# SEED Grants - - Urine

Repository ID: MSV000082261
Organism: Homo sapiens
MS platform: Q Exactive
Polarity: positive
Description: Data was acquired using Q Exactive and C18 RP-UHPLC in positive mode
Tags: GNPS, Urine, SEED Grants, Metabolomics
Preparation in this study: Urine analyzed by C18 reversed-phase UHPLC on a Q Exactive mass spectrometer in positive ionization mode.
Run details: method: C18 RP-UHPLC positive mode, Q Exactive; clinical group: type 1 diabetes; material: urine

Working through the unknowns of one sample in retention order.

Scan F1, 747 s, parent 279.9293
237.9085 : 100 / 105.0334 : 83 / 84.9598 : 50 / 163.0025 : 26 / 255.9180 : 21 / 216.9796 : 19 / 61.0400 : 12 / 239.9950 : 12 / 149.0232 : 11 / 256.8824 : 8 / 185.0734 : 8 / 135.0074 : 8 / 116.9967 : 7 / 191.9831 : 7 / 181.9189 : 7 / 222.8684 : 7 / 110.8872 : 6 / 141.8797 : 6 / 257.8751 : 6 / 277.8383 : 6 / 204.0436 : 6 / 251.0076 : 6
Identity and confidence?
Likely inorganic or metal-containing ion. This scan alone may not settle the call. Confidence 0.78.

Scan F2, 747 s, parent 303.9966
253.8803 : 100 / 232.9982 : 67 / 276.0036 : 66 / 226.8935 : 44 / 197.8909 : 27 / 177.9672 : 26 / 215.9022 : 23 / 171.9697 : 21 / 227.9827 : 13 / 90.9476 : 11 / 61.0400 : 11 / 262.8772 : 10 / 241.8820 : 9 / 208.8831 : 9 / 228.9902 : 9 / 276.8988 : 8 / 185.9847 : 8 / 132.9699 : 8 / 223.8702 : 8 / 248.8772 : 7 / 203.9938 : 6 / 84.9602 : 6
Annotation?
Likely inorganic or metal-containing ion. Confidence 0.80.

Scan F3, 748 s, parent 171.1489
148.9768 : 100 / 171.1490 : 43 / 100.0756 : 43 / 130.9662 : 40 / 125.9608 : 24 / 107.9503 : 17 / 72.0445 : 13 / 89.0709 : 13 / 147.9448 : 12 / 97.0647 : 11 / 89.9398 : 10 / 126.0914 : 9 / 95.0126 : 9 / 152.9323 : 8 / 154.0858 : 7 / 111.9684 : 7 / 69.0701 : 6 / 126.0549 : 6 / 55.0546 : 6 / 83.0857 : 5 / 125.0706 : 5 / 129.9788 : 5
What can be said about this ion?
Best ion formula, uncertain: C9H19N2O+. This scan alone may not settle the call. Some main peaks are unassigned, so the spectrum may be mixed.

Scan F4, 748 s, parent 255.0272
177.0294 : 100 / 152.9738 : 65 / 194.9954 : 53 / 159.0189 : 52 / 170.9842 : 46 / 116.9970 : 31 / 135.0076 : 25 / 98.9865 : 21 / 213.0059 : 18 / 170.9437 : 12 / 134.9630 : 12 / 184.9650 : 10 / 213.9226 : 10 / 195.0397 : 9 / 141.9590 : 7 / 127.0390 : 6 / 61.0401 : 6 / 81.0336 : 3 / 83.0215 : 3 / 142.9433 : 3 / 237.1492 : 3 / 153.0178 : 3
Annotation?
Low-mass fragments fit 127.0390 C6H7O3+. Formula candidates: C9H8ClN4O3+ 0.10.

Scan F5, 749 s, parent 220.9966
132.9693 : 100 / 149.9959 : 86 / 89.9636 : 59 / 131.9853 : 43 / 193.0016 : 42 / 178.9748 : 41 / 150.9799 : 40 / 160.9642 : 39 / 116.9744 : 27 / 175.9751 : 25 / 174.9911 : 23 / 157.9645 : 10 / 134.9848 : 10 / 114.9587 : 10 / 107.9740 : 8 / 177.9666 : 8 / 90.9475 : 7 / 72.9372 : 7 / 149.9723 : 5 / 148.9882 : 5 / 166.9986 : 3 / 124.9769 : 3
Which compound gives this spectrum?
Likely inorganic or metal-containing ion. Confidence 0.80.
